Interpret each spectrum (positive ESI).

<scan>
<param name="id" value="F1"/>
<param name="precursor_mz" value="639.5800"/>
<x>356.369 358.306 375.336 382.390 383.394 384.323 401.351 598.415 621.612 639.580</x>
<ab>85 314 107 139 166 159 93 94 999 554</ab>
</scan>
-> Ion formula probably C42H75N2O2+. This ion alone may not settle the call. Much of the strong signal is not assigned to this ion. Retention time: 606 s.

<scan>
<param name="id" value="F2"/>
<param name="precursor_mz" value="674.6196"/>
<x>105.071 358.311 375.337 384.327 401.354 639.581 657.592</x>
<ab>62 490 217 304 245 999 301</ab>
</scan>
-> Precursor loses NH3 to 657.592, H2O + NH3 to 639.581. Ion formula probably C42H80N3O3+. This ion alone may not settle the call. Retention time: 606 s.

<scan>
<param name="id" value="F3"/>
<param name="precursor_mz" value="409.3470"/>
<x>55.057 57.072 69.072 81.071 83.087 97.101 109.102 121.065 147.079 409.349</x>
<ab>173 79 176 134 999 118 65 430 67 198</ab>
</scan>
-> [M+H]+ of C29H44O; best candidate, uncertain: CCC(C=CC(C)C1CCC2C3CCC4=CC(=O)C=CC4(C)C3CCC12C)C(C)C. Retention time: 613 s.
Structure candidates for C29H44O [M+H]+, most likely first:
  CCC(C=CC(C)C1CCC2C3CCC4=CC(=O)C=CC4(C)C3CCC12C)C(C)C, p=58%
  CCC(C=CC(C)C1CCC2C3CC(=O)C4=CC=CCC4(C)C3CCC12C)C(C)C, p=6%
  CCC(C=CC(C)C1CCC2C3CCC4=CC=CC(=O)C4(C)C3CCC12C)C(C)C, p=5%
  other, p=31%

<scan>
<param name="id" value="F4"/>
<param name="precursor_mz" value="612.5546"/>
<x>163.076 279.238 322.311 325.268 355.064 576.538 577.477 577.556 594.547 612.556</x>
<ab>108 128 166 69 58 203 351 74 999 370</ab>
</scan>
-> Precursor loses H2O to 594.547. Fragment formulas: 594.547 C37H72NO4+, 576.538 C37H70NO3+, 322.311 C21H40NO+. C37H74NO5+; most likely C37H73NO5 as [M+H]+. No structure assigned. Likely class: Sphingolipids. Retention time: 606 s.

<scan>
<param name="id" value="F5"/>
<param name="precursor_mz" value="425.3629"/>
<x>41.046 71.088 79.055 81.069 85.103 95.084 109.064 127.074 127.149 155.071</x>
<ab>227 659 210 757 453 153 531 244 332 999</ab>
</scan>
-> Tentatively DINCH, CC(C)CCCCCCOC(=O)C1CCCCC1C(=O)OCCCCCCC(C)C or a related isomer (C26H48O4, [M+H]+). This scan alone may not settle the call. Retention time: 605 s.
Structure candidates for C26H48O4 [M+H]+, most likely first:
  DINCH, CC(C)CCCCCCOC(=O)C1CCCCC1C(=O)OCCCCCCC(C)C, p=41%
  bis(3,5,5-trimethylhexyl) cyclohexane-1,2-dicarboxylate, CC(CCOC(=O)C1CCCCC1C(=O)OCCC(C)CC(C)(C)C)CC(C)(C)C, p=9%
  bis(3,5,5-trimethylhexyl) cyclohexane-1,4-dicarboxylate, CC(CCOC(=O)C1CCC(C(=O)OCCC(C)CC(C)(C)C)CC1)CC(C)(C)C, p=4%
  dinonyl cyclohexane-1,2-dicarboxylate, CCCCCCCCCOC(=O)C1CCCCC1C(=O)OCCCCCCCCC, p=3%
  bis(2,2,5-trimethylhexyl) cyclohexane-1,4-dicarboxylate, CC(C)CCC(C)(C)COC(=O)C1CCC(C(=O)OCC(C)(C)CCC(C)C)CC1, p=3%
  other, p=40%

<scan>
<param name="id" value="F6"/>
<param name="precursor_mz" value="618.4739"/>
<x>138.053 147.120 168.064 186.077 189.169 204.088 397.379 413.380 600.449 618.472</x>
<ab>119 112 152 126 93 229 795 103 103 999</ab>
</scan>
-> C37H64NO6+; most likely C37H63NO6 as [M+H]+. No structure assigned. Retention time: 608 s.

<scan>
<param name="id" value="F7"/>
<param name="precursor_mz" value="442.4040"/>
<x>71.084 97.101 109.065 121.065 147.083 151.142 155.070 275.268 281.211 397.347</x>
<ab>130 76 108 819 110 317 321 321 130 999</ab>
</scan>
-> Precursor loses C2H7N to 397.347. Fragments with one fitting formula: 97.101 C7H13+, 71.084 C5H11+. Retention time: 612 s.

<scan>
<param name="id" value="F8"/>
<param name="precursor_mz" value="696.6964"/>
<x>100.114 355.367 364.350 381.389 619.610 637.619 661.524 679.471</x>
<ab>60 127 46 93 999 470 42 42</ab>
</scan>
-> Likely inorganic or metal-containing ion. Retention time: 607 s.

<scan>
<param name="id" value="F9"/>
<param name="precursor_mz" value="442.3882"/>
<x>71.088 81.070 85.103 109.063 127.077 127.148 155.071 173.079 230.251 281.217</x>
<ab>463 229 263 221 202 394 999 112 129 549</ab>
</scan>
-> The ion is C26H52NO4+. This ion alone may not settle the call. Retention time: 606 s.

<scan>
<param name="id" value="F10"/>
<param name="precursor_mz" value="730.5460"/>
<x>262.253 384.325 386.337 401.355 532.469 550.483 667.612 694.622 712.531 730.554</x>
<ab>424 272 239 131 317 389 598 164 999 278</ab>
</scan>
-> Precursor loses H2O to 712.531, C6H12O6 to 550.483. Fragments: 712.531 C40H74NO9+, 262.253 C18H32N+. C40H76NO10+; most likely C40H75NO10 as [M+H]+. No structure assigned. Retention time: 611 s.
Structure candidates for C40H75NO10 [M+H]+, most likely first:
  CCCCCC=CCCCCCC=CCC(O)C(COC1OC(OCO)C(O)C(O)C1O)NC(=O)C(O)CCCCCCCCCCCCCC, p=5%
  other, p=95%

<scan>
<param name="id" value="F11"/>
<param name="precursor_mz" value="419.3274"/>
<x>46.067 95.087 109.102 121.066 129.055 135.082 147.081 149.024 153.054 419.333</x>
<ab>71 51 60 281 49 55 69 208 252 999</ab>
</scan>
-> Fragments with one fitting formula: 109.102 C8H13+, 95.087 C7H11+. Retention time: 611 s.

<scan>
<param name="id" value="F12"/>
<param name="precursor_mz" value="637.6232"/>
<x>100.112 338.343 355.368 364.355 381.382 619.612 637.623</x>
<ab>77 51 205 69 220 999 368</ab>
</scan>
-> Precursor loses H2O to 619.612. C40H81N2O3+; most likely C40H80N2O3 as [M+H]+. No structure assigned. Likely class: Fatty Acyls. Retention time: 607 s.
Structure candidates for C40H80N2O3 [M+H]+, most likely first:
  CCCCCCCCCCCCCCCC(=O)NCCCCCCNC(=O)CCCCCCCCCCC(O)CCCCCC (in silico), p=6%
  CCCCCCCCCCCCCCCC(=O)NCCCCCCNC(=O)CC(O)CCCCCCCCCCCCCCC (in silico), p=4%
  other, p=90%

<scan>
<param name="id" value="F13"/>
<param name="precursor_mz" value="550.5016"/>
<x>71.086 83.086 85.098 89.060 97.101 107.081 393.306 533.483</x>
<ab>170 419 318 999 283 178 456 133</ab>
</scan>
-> Fragments with one fitting formula: 97.101 C7H13+, 89.060 C4H9O2+, 83.086 C6H11+. Possible markers: 89.060 (polyethylene glycol unit). Retention time: 607 s.

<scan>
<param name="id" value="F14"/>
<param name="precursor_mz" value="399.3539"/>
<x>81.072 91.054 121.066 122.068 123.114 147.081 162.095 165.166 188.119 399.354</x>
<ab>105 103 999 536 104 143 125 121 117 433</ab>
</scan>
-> No confident match or formula. Retention time: 611 s.

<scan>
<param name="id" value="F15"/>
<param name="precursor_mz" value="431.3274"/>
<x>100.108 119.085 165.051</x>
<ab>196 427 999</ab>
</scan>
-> The ion is C29H44NaO+. This ion alone may not settle the call. Retention time: 612 s.

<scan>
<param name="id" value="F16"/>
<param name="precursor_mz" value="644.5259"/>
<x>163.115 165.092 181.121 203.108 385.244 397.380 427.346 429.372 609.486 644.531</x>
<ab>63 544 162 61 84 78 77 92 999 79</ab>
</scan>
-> Precursor loses H2O + NH3 to 609.486. Fragment formulas: 609.486 C40H65O4+, 429.372 C29H49O2+, 181.121 C11H17O2+, 165.092 C10H13O2+. C40H70NO5+; most likely C40H66O5 as [M+NH4]+. No structure assigned. Likely class: Prenol lipids. Retention time: 615 s.

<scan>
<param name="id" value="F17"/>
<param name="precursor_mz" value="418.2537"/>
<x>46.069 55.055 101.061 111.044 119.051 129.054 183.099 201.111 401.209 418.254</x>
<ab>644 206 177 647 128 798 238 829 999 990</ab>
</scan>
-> Fragments with one fitting formula: 101.061 C5H9O2+, 55.055 C4H7+. Retention time: 614 s.

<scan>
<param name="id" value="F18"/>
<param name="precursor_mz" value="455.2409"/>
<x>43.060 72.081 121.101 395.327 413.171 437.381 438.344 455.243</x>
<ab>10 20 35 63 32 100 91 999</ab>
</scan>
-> Ion formula probably C25H36NaO6+. This ion alone may not settle the call. Retention time: 610 s.

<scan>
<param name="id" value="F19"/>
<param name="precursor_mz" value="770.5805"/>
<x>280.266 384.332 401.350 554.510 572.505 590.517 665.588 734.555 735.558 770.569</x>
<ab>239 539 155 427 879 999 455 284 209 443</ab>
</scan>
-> Precursor loses 2 H2O to 734.555, C6H12O6 to 590.517. Retention time: 608 s.

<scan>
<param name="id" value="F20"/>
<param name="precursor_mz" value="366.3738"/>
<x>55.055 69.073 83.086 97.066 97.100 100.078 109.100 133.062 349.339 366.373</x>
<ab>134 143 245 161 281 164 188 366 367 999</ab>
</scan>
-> Ion formula probably C24H48NO+. Much of the strong signal is not assigned to this ion. Retention time: 611 s.

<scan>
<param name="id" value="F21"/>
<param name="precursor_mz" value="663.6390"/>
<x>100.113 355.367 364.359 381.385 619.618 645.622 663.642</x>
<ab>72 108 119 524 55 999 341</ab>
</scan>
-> Peaks explained: 381.385 C24H49N2O+, 364.359 C24H46NO+. C42H83N2O3+; most likely C42H82N2O3 as [M+H]+. No structure assigned. Retention time: 607 s.

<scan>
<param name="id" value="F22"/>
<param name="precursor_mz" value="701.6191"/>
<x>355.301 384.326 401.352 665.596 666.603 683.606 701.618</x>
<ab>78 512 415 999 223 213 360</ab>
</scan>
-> Precursor loses H2O to 683.606, 2 H2O to 665.596. Tentatively CCCCCCC(O)CCCCCCCCCCC(=O)NCc1cccc(CNC(=O)CCCCCCCCCCC(O)CCCCCC)c1 or a related isomer (C44H80N2O4, [M+H]+). Retention time: 614 s.
Structure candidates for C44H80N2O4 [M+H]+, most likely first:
  CCCCCCC(O)CCCCCCCCCCC(=O)NCc1cccc(CNC(=O)CCCCCCCCCCC(O)CCCCCC)c1, p=55%
  CCCCCCC(O)CCCCCCCCCCC(=O)NCc1ccc(CNC(=O)CCCCCCCCCCC(O)CCCCCC)cc1, p=5%
  other, p=40%

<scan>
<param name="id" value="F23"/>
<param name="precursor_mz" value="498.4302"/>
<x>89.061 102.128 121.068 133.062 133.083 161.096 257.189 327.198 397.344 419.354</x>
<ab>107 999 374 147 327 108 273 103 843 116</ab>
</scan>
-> Fragments with one fitting formula: 102.128 C6H16N+, 89.061 C4H9O2+. Retention time: 612 s.

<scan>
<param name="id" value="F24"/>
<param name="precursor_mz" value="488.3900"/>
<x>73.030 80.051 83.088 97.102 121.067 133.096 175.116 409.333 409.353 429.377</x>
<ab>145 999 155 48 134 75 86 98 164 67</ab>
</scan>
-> Ion formula probably C34H50NO+. This scan alone may not settle the call. Much of the strong signal is not assigned to this ion. Retention time: 612 s.

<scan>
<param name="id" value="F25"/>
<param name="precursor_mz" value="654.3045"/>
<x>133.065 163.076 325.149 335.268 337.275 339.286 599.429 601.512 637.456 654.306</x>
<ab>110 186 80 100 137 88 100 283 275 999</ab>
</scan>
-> Unassigned. Retention time: 615 s.

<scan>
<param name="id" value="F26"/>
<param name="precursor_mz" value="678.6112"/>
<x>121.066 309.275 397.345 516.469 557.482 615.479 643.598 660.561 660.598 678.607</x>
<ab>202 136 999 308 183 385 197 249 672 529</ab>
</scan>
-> Precursor loses H2O to 660.598. Retention time: 613 s.

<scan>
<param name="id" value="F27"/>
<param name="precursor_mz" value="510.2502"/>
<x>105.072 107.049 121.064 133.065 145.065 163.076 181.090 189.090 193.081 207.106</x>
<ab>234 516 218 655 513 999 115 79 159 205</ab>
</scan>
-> Ion formula probably C29H36NO7+. Retention time: 611 s.

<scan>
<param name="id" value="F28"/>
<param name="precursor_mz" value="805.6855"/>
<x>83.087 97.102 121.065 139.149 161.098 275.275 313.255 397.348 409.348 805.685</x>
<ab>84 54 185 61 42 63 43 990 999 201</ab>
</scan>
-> Fragments with one fitting formula: 139.149 C10H19+, 97.102 C7H13+, 83.087 C6H11+. Retention time: 613 s.

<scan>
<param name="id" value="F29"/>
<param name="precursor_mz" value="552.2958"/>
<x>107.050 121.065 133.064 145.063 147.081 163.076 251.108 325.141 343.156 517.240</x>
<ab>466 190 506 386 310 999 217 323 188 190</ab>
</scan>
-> Ion formula probably C32H42NO7+. Retention time: 614 s.

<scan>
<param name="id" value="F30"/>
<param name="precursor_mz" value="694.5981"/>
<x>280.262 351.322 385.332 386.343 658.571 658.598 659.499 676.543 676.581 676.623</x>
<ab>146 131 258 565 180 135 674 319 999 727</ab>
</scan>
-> Ion formula probably C42H80NO6+. Retention time: 615 s.

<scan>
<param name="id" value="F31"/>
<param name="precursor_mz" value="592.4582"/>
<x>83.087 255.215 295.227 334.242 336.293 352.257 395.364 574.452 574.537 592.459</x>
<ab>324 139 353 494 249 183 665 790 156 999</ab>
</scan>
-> Ion formula probably C35H62NO6+. This scan alone may not settle the call. Retention time: 607 s.

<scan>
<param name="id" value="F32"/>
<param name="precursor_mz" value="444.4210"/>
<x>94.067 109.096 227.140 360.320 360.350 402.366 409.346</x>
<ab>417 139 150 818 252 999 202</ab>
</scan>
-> C30H54NO+; most likely C30H53NO as [M+H]+. No structure assigned. Much of the strong signal is not assigned to this ion. Retention time: 609 s.

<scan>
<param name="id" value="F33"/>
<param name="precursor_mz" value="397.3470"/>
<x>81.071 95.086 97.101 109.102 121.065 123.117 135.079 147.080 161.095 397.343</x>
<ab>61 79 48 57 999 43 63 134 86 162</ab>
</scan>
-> Assigned ions: 147.080 C10H11O+, 121.065 C8H9O+. C28H45O+; most likely C28H44O as [M+H]+. No structure assigned. Retention time: 611 s.
Structure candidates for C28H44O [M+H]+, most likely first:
  CC(C)C(C)CCC(C)C1CCC2C3CCC4=CC(=O)C=CC4(C)C3CCC12C (in silico), p=10%
  CCC(CCC(C)C1CCC2C1CCC1C2CCC2=CC(=O)C=CC21C)C(C)C, p=6%
  other, p=84%

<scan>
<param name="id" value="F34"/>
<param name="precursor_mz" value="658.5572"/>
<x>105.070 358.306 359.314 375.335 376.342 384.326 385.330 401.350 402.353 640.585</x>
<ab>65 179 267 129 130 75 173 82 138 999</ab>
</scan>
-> The ion is C40H77KNO3+. This ion alone may not settle the call. Much of the strong signal is not assigned to this ion. Retention time: 609 s.

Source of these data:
Source given for the study: unidentified soil organisms
Mass spectrometer: TripleTOF 5600
Sample: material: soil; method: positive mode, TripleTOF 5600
Dataset: Nitrogen deposition soil samples
Keywords: untargeted soil metabolomics
Repository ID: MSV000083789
